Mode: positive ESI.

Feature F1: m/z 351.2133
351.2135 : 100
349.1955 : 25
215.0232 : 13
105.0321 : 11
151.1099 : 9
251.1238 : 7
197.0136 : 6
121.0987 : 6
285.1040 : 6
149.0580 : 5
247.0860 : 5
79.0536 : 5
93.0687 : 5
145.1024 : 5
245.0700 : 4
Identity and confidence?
Composition C20H31O5+; not identified further. A better scan would help confirm this. Retention time: 297 s.

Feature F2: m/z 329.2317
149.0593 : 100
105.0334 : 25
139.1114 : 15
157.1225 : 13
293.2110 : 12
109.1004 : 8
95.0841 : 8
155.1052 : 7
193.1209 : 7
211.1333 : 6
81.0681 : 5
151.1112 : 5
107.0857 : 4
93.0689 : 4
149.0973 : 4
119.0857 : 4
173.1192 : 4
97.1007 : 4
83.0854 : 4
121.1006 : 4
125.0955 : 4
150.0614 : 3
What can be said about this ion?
Tentatively the lipid FA 18:2;O3 (C18H32O5, [M+H]+). Retention time: 301 s.
Fragment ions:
  293.2110: C18H29O3+ (2 H2O lost)
  211.1333: C12H19O3+
  157.1225: C9H17O2+
  155.1052: C9H15O2+
  151.1112: C10H15O+
  149.0593: C9H9O2+
  139.1114: C9H15O+
  109.1004: C8H13+
  107.0857: C8H11+
  105.0334: C7H5O+
  95.0841: C7H11+
  93.0689: C7H9+
  81.0681: C6H9+

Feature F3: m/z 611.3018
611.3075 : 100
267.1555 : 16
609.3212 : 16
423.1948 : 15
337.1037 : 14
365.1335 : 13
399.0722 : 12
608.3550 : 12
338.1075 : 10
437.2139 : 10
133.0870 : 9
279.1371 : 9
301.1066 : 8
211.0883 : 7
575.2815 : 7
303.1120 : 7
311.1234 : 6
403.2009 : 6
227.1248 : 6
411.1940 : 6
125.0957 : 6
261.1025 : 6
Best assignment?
Ion formula probably C29H48NaO12+. Retention time: 341 s.
Fragment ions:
  611.3075: precursor
  423.1948: C20H32NaO8+
  411.1940: C19H32NaO8+
  133.0870: C6H13O3+
  125.0957: C8H13O+

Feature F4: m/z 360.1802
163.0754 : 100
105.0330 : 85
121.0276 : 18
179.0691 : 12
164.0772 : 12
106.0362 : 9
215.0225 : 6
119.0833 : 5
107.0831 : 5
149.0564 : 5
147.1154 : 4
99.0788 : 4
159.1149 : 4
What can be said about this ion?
[M+NH4]+ of C20H22O5; best candidate, uncertain: Di(propylene glycol) dibenzoate, CC(COCC(C)OC(=O)c1ccccc1)OC(=O)c1ccccc1. Class: Benzene and substituted derivatives. Retention time: 347 s.
Fragment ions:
  179.0691: C10H11O3+
  163.0754: C10H11O2+
  147.1154: C11H15+
  121.0276: C7H5O2+
  119.0833: C9H11+
  105.0330: C7H5O+
  99.0788: C6H11O+
Ranked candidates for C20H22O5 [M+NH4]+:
  Di(propylene glycol) dibenzoate, CC(COCC(C)OC(=O)c1ccccc1)OC(=O)c1ccccc1 0.61
  2-(2-benzoyloxypropoxy)propyl benzoate, CC(COC(=O)c1ccccc1)OCC(C)OC(=O)c1ccccc1 0.14
  2-(1-benzoyloxypropan-2-yloxy)propyl benzoate, CC(COC(=O)c1ccccc1)OC(C)COC(=O)c1ccccc1 0.06
  3-(3-benzoyloxypropoxy)propyl benzoate, O=C(OCCCOCCCOC(=O)c1ccccc1)c1ccccc1 0.04
  not listed 0.15

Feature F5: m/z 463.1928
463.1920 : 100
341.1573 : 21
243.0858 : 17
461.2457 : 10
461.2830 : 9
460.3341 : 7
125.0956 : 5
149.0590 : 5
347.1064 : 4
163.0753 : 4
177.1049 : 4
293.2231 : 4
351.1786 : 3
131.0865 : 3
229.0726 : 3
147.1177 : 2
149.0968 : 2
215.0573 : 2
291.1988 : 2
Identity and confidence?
Ion formula probably C22H32NaO9+. A better scan would help confirm this. Retention time: 326 s.
Fragment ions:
  463.1920: precursor
  347.1064: C16H20NaO7+
  229.0726: C10H13O6+
  163.0753: C10H11O2+
  149.0968: C10H13O+
  149.0590: C9H9O2+
  147.1177: C11H15+
  131.0865: C10H11+
  125.0956: C8H13O+

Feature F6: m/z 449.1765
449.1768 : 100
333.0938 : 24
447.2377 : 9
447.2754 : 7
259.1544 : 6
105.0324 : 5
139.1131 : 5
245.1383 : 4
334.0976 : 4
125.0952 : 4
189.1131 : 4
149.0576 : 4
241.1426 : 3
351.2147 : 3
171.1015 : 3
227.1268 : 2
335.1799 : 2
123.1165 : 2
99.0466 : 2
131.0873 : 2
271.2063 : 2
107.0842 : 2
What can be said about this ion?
Ion formula probably C21H30NaO9+. A better scan would help confirm this. Retention time: 305 s.
Fragment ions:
  449.1768: precursor
  335.1799: C17H28NaO5+
  333.0938: C15H18NaO7+
  259.1544: C13H23O5+
  245.1383: C12H21O5+
  189.1131: C9H17O4+
  171.1015: C9H15O3+
  139.1131: C9H15O+
  123.1165: C9H15+

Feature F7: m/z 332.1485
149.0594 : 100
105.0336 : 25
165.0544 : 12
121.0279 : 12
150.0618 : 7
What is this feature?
[M+NH4]+ of C18H18O5, probably Diethylene glycol dibenzoate, O=C(OCCOCCOC(=O)c1ccccc1)c1ccccc1. Class: Benzene and substituted derivatives. A better scan would help confirm this. Retention time: 311 s.
Fragment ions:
  165.0544: C9H9O3+ (*OCCOC(=O)c1ccccc1)
  149.0594: C9H9O2+ (*CCOC(=O)c1ccccc1)
  121.0279: C7H5O2+ (*OC(=O)c1ccccc1)
  105.0336: C7H5O+ benzoyl
Ranked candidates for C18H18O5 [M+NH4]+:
  Diethylene glycol dibenzoate, O=C(OCCOCCOC(=O)c1ccccc1)c1ccccc1 0.85
  not listed 0.15

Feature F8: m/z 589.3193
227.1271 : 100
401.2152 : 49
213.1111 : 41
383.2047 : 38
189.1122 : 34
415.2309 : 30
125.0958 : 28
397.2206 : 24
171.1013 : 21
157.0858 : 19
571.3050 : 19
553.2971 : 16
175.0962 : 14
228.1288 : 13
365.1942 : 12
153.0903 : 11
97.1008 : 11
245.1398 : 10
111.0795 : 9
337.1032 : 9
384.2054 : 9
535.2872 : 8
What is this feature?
Ion formula probably C29H49O12+. Retention time: 339 s.
Fragment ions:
  571.3050: C29H47O11+ (H2O lost)
  553.2971: C29H45O10+ (2 H2O lost)
  535.2872: C29H43O9+ (3 H2O lost)
  415.2309: C21H35O8+
  401.2152: C20H33O8+
  397.2206: C21H33O7+
  383.2047: C20H31O7+
  365.1942: C20H29O6+
  245.1398: C12H21O5+
  227.1271: C12H19O4+
  213.1111: C11H17O4+
  189.1122: C9H17O4+
  175.0962: C8H15O4+
  171.1013: C9H15O3+
  157.0858: C8H13O3+
  153.0903: C9H13O2+
  125.0958: C8H13O+
  111.0795: C7H11O+
  97.1008: C7H13+

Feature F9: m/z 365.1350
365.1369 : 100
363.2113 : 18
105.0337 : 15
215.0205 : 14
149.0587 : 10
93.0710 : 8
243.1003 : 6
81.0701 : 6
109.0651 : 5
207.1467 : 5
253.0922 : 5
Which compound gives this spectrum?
Ion formula probably C20H22NaO5+. A better scan would help confirm this. Retention time: 323 s.
Fragment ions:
  365.1369: precursor
  109.0651: C7H9O+
  105.0337: C7H5O+
  93.0710: C7H9+
  81.0701: C6H9+

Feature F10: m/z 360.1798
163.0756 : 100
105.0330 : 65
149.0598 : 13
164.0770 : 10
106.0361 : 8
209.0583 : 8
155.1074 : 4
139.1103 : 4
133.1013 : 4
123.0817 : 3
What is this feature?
[M+NH4]+ of C20H22O5; best candidate, uncertain: Di(propylene glycol) dibenzoate, CC(COCC(C)OC(=O)c1ccccc1)OC(=O)c1ccccc1. Class: Benzene and substituted derivatives. Retention time: 315 s.
Fragment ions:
  163.0756: C10H11O2+
  155.1074: C9H15O2+
  149.0598: C9H9O2+
  105.0330: C7H5O+
Ranked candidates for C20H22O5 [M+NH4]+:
  Di(propylene glycol) dibenzoate, CC(COCC(C)OC(=O)c1ccccc1)OC(=O)c1ccccc1 0.62
  2-(2-benzoyloxypropoxy)propyl benzoate, CC(COC(=O)c1ccccc1)OCC(C)OC(=O)c1ccccc1 0.14
  2-(1-benzoyloxypropan-2-yloxy)propyl benzoate, CC(COC(=O)c1ccccc1)OC(C)COC(=O)c1ccccc1 0.06
  3-(3-benzoyloxypropoxy)propyl benzoate, O=C(OCCCOCCCOC(=O)c1ccccc1)c1ccccc1 0.04
  not listed 0.14

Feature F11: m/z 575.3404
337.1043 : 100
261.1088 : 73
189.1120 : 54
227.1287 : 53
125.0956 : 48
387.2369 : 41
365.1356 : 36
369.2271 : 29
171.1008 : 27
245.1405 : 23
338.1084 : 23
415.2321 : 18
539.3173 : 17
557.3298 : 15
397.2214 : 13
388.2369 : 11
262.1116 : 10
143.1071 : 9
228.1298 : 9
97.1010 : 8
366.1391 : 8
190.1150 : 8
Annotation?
Ion formula probably C29H51O11+. Retention time: 345 s.
Fragment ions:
  557.3298: C29H49O10+ (H2O lost)
  539.3173: C29H47O9+ (2 H2O lost)
  415.2321: C21H35O8+
  397.2214: C21H33O7+
  387.2369: C20H35O7+
  369.2271: C20H33O6+
  261.1088: C15H17O4+
  245.1405: C12H21O5+
  227.1287: C12H19O4+
  189.1120: C9H17O4+
  171.1008: C9H15O3+
  143.1071: C8H15O2+
  125.0956: C8H13O+
  97.1010: C7H13+

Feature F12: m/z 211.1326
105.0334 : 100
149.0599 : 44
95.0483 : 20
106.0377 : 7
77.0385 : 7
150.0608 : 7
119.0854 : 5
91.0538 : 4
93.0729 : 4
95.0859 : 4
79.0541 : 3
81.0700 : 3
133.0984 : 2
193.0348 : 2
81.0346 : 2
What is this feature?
C12H19O3+; most likely C12H18O3 as [M+H]+. No structure assigned. Retention time: 301 s.
Fragment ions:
  149.0599: C9H9O2+ (C3H10O lost)
  119.0854: C9H11+ (C3H8O3 lost)
  105.0334: C7H5O+
  95.0483: C6H7O+
  91.0538: C7H7+
  77.0385: C6H5+

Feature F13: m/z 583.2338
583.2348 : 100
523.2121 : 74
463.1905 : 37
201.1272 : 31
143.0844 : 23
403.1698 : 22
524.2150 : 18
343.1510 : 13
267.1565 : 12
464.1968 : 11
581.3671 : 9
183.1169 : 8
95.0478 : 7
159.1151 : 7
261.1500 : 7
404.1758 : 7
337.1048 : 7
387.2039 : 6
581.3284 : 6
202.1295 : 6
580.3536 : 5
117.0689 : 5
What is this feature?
Ion formula probably C26H40NaO13+. Retention time: 303 s.
Fragment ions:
  583.2348: precursor
  523.2121: C24H36NaO11+ (C2H4O2 lost)
  403.1698: C20H28NaO7+
  387.2039: C19H31O8+
  343.1510: C18H24NaO5+
  261.1500: C16H21O3+
  201.1272: C14H17O+
  183.1169: C14H15+

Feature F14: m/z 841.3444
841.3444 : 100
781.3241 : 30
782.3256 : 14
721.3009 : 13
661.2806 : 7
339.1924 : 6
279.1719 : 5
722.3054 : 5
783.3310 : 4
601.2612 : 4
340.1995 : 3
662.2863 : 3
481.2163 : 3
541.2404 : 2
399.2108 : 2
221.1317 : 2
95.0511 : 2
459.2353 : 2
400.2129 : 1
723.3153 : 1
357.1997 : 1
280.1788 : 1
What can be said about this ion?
Losses from the precursor: C2H4O2 to 781.3241, C6H12O6 to 661.2806. No formula scored well. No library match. Retention time: 344 s.

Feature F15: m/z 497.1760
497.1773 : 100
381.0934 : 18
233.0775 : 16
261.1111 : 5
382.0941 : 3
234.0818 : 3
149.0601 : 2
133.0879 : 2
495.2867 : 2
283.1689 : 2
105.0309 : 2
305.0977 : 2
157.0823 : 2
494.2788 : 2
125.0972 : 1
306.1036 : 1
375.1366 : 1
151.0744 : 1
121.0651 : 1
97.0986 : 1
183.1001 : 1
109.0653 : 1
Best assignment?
C25H30NaO9+; most likely C25H30O9 as [M+Na]+. No structure assigned. Class: Benzene and substituted derivatives. Retention time: 339 s.
Fragment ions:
  497.1773: precursor
  381.0934: C19H18NaO7+
  375.1366: C18H24NaO7+
  157.0823: C6H14NaO3+
  149.0601: C9H9O2+
  125.0972: C8H13O+
  121.0651: C8H9O+
  109.0653: C7H9O+
  105.0309: C5H6NaO+

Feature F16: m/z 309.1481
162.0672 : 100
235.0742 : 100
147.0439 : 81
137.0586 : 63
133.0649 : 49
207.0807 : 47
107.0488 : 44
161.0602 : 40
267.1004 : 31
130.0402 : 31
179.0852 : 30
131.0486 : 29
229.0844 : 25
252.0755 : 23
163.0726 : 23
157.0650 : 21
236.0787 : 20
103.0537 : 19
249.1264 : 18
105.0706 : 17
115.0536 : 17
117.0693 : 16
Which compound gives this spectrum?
Ion formula probably C20H21O3+. Retention time: 321 s.
Fragment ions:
  267.1004: C17H15O3+ (C3H6 lost)
  249.1264: C18H17O+ (C2H4O2 lost)
  235.0742: C16H11O2+ (C4H10O lost)
  229.0844: C14H13O3+ (C6H8 lost)
  207.0807: C15H11O+
  179.0852: C14H11+
  161.0602: C10H9O2+
  157.0650: C11H9O+
  147.0439: C9H7O2+
  137.0586: C8H9O2+
  133.0649: C9H9O+
  131.0486: C9H7O+
  117.0693: C9H9+
  115.0536: C9H7+
  107.0488: C7H7O+
  105.0706: C8H9+
  103.0537: C8H7+

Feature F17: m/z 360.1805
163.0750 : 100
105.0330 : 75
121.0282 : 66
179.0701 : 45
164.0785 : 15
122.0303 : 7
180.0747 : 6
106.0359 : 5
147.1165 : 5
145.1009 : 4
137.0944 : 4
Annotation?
[M+NH4]+ of C20H22O5; best candidate, uncertain: Di(propylene glycol) dibenzoate, CC(COCC(C)OC(=O)c1ccccc1)OC(=O)c1ccccc1. Class: Benzene and substituted derivatives. Retention time: 349 s.
Fragment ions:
  179.0701: C10H11O3+
  163.0750: C10H11O2+
  147.1165: C11H15+
  145.1009: C11H13+
  121.0282: C7H5O2+
  105.0330: C7H5O+
Ranked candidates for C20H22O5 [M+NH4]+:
  Di(propylene glycol) dibenzoate, CC(COCC(C)OC(=O)c1ccccc1)OC(=O)c1ccccc1 0.59
  2-(2-benzoyloxypropoxy)propyl benzoate, CC(COC(=O)c1ccccc1)OCC(C)OC(=O)c1ccccc1 0.14
  2-(1-benzoyloxypropan-2-yloxy)propyl benzoate, CC(COC(=O)c1ccccc1)OC(C)COC(=O)c1ccccc1 0.06
  3-(3-benzoyloxypropoxy)propyl benzoate, O=C(OCCCOCCCOC(=O)c1ccccc1)c1ccccc1 0.04
  not listed 0.17

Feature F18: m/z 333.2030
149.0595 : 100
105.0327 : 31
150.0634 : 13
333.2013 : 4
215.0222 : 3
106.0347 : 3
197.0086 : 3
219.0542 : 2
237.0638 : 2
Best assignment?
Ion formula probably C20H29O4+. A better scan would help confirm this. Retention time: 327 s.
Fragment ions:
  333.2013: precursor
  149.0595: C9H9O2+
  105.0327: C7H5O+

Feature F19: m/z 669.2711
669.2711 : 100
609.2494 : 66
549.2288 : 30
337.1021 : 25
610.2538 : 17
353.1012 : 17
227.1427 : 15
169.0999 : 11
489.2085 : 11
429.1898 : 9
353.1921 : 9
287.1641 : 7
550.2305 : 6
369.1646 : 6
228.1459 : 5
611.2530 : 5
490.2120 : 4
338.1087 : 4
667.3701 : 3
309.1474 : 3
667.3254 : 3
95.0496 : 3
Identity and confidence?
Ion formula probably C30H46NaO15+. Retention time: 317 s.
Fragment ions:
  669.2711: precursor
  609.2494: C28H42NaO13+ (C2H4O2 lost)
  489.2085: C24H34NaO9+
  429.1898: C22H30NaO7+
  369.1646: C20H26NaO5+
  95.0496: C6H7O+

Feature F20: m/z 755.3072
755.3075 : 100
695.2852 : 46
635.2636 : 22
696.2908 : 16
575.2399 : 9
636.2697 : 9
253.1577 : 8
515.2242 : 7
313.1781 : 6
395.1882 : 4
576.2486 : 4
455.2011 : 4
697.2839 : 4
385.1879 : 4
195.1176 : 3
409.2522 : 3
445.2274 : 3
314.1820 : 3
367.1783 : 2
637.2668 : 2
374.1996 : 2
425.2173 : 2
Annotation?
Ion formula probably C34H52NaO17+. Retention time: 335 s.
Fragment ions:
  755.3075: precursor
  695.2852: C32H48NaO15+ (C2H4O2 lost)
  575.2399: C28H40NaO11+
  455.2011: C24H32NaO7+
  445.2274: C18H37O12+
  367.1783: C19H27O7+
  195.1176: C15H15+

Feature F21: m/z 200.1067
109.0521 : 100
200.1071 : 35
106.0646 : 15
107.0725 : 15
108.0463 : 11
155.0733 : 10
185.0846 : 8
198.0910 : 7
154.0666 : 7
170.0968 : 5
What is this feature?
Tentatively 3-(4-methylanilino)phenol, Cc1ccc(Nc2cccc(O)c2)cc1 or a related isomer (C13H13NO, [M+H]+). Class: Benzene and substituted derivatives. Retention time: 308 s.
Fragment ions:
  200.1071: precursor
  170.0968: C12H12N+ (CH2O lost)
  154.0666: C11H8N+ (C2H6O lost)
  106.0646: C7H8N+ (C6H6O lost)

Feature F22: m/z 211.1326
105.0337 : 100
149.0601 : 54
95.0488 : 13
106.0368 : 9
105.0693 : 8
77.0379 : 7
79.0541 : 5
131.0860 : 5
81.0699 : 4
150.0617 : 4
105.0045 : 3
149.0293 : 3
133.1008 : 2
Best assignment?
C12H19O3+; most likely C12H18O3 as [M+H]+. No structure assigned. Retention time: 298 s.
Fragment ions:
  149.0601: C9H9O2+ (C3H10O lost)
  131.0860: C10H11+ (C2H8O3 lost)
  105.0693: C8H9+
  105.0337: C7H5O+
  95.0488: C6H7O+
  81.0699: C6H9+
  79.0541: C6H7+
  77.0379: C6H5+

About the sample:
Sample origin: Homo sapiens
Acquired on: maXis
Preparation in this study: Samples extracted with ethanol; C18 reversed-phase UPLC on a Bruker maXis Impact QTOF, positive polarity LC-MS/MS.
Clinical group: healthy late preterm infant
Method: C18 RP-UPLC maXis Impact positive mode
Material: oral cavity swab
Accession: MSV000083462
